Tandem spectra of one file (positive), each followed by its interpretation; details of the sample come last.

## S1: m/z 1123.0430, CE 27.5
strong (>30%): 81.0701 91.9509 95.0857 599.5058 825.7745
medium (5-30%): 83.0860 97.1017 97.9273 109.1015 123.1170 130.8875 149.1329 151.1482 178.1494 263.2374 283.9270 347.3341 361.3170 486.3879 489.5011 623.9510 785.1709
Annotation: Best ion formula, uncertain: C73H136NO6+. Eluted at 22.8 min.
Annotated peaks: 825.7745 = C55H101O4+; 489.5011 = C34H65O+; 486.3879 = C35H50O+•; 347.3341 = C24H43O+; 263.2374 = C18H31O+; 151.1482 = C11H19+; 149.1329 = C11H17+; 123.1170 = C9H15+; 109.1015 = C8H13+; 97.1017 = C7H13+; 95.0857 = C7H11+; 83.0860 = C6H11+; 81.0701 = C6H9+

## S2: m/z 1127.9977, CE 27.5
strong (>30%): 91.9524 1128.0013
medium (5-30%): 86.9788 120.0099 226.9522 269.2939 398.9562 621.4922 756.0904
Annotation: Best ion formula, uncertain: C73H132NaO6+. Another ion of the same compound would help confirm this. Some main peaks are unassigned, so the spectrum may be mixed. Eluted at 22.8 min.

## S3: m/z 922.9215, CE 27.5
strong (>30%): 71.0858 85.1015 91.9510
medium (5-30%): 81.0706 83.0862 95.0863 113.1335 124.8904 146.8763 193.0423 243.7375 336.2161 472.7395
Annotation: By mass alone: 113.1335 C8H17+, 95.0863 C7H11+, 85.1015 C6H13+, 83.0862 C6H11+, 81.0706 C6H9+, 71.0858 C5H11+. Eluted at 22.9 min.

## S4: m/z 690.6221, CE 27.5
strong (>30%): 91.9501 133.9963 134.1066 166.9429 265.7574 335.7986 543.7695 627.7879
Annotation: Likely inorganic or metal-containing ion. Estimated probability 0.65. Eluted at 22.9 min.

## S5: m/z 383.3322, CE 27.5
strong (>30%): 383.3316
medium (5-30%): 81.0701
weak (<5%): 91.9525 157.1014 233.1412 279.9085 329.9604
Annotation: Likely formula C27H42O ([M+H]+, ion C27H43O+). Class: Steroids and steroid derivatives. This scan alone may not settle the call. Estimated probability 0.80. Eluted at 22.9 min.
Possible structures for C27H42O [M+H]+ (probability): 3,5-cholestadien-7-one, CC(C)CCCC(C)C1CCC2C3C(=O)C=C4C=CCCC4(C)C3CCC12C 0.15; CC(C)CCCC(C)C1CCC2C3=CC(=O)C45CC4CCC5(C)C3CCC21C 0.07; CC(C)CCCC(C)C1CCC2C3=CC=C4CC(=O)CCC4(C)C3CCC21C 0.06; CC(C)CCCC(C)C1CCC2C3=CC(=O)C4CC=CCC4(C)C3CCC21C 0.04; CC(C)CCCC(C)C1CCC2C3C(C=O)=C4C=CCCC4(C)C3CCC12C 0.04; something else 0.64
Annotated peaks: 383.3316 = precursor; 157.1014 = C12H13+; 81.0701 = C6H9+

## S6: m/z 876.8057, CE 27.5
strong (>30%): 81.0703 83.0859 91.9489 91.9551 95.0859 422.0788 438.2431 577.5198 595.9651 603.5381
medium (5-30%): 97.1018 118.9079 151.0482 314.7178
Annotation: Best ion formula, uncertain: C55H106NO6+. Class: Glycerolipids. Estimated probability 0.71. Eluted at 22.9 min.
Annotated peaks: 603.5381 = C39H71O4+; 577.5198 = C37H69O4+; 97.1018 = C7H13+; 95.0859 = C7H11+; 83.0859 = C6H11+; 81.0703 = C6H9+

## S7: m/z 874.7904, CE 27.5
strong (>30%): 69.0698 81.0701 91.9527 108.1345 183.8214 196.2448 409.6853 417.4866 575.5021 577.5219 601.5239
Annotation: Likely formula C55H100O6 ([M+NH4]+, ion C55H104NO6+). Class: Glycerolipids. Estimated probability 0.72. Eluted at 22.9 min.
Annotated peaks: 601.5239 = C39H69O4+; 577.5219 = C37H69O4+; 575.5021 = C37H67O4+; 81.0701 = C6H9+; 69.0698 = C5H9+

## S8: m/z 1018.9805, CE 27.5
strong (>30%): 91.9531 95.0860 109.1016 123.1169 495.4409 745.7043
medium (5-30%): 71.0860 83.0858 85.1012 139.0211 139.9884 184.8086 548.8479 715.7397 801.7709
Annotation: By mass alone: 123.1169 C9H15+, 109.1016 C8H13+, 95.0860 C7H11+, 85.1012 C6H13+, 83.0858 C6H11+, 71.0860 C5H11+. Eluted at 22.9 min.

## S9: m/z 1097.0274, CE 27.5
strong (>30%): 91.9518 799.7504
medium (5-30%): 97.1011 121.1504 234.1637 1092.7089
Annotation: Best ion formula, uncertain: C71H134NO6+. This scan alone may not settle the call. Some main peaks are unassigned, so the spectrum may be mixed. Eluted at 22.9 min.

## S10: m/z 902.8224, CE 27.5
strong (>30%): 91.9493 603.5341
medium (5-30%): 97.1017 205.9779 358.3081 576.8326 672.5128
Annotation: Best ion formula, uncertain: C57H108NO6+. This scan alone may not settle the call. Estimated probability 0.73. Eluted at 22.9 min.
Annotated peaks: 603.5341 = C39H71O4+; 97.1017 = C7H13+

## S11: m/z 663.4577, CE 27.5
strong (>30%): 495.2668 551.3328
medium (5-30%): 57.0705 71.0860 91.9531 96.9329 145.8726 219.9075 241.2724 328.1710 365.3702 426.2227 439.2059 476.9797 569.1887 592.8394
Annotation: [M+H]+ of C42H63O4P; best candidate, uncertain: Tris(2,4-di-tert-butylphenyl)phosphate, CC(C)(C)c1ccc(OP(=O)(Oc2ccc(C(C)(C)C)cc2C(C)(C)C)Oc2ccc(C(C)(C)C)cc2C(C)(C)C)c(C(C)(C)C)c1. This scan alone may not settle the call. Estimated probability 0.63. Eluted at 23.0 min.
Possible structures for C42H63O4P [M+H]+ (probability): Tris(2,4-di-tert-butylphenyl)phosphate, CC(C)(C)c1ccc(OP(=O)(Oc2ccc(C(C)(C)C)cc2C(C)(C)C)Oc2ccc(C(C)(C)C)cc2C(C)(C)C)c(C(C)(C)C)c1 0.63; tris(3,5-ditert-butylphenyl) phosphate, CC(C)(C)c1cc(OP(=O)(Oc2cc(C(C)(C)C)cc(C(C)(C)C)c2)Oc2cc(C(C)(C)C)cc(C(C)(C)C)c2)cc(C(C)(C)C)c1 0.05; something else 0.32
Annotated peaks: 551.3328 = C34H48O4P+; 495.2668 = C30H40O4P+; 439.2059 = C26H32O4P+; 71.0860 = C5H11+; 57.0705 = C4H9+

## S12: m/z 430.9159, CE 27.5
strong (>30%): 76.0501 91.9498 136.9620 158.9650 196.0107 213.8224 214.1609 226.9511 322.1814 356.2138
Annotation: Likely salt cluster ion: C6O6F9Na4+. This scan alone may not settle the call. Estimated probability 0.92. Eluted at 23.0 min.

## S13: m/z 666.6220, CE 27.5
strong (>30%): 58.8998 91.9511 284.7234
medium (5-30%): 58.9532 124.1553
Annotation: Likely inorganic or metal-containing ion. Estimated probability 0.65. Eluted at 23.0 min.

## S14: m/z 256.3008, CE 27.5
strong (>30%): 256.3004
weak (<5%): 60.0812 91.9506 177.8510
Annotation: Best ion formula, uncertain: C17H38N+. Eluted at 23.0 min.

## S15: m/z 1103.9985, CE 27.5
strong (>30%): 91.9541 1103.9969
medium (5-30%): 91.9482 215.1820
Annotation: Best ion formula, uncertain: C71H132NaO6+. Another ion of the same compound would help confirm this. Eluted at 23.1 min.

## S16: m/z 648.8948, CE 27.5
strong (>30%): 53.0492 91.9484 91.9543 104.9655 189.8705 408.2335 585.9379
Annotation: Likely inorganic or metal-containing ion. Estimated probability 0.65. Eluted at 23.1 min.

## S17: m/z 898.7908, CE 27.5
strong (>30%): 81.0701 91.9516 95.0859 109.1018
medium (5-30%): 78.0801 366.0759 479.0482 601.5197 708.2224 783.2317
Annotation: The ion is C57H104NO6+. This scan alone may not settle the call. Eluted at 23.1 min.

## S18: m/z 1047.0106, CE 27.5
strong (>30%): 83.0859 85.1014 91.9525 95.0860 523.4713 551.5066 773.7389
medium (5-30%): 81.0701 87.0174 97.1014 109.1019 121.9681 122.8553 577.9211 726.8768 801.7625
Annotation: By mass alone: 109.1019 C8H13+, 97.1014 C7H13+, 95.0860 C7H11+, 85.1014 C6H13+, 83.0859 C6H11+, 81.0701 C6H9+. Eluted at 23.1 min.

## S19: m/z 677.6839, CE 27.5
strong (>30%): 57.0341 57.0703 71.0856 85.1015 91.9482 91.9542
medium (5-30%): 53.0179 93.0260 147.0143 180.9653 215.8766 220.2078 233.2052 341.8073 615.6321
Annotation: By mass alone: 85.1015 C6H13+, 71.0856 C5H11+, 57.0703 C4H9+, 57.0341 C3H5O+. Tentative formulas, best first: C45H89O3+, score 0.18. Eluted at 23.1 min.

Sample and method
Mass spectrometer: Thermo Q Exactive Orbitrap
Run type: pooled QC
Sample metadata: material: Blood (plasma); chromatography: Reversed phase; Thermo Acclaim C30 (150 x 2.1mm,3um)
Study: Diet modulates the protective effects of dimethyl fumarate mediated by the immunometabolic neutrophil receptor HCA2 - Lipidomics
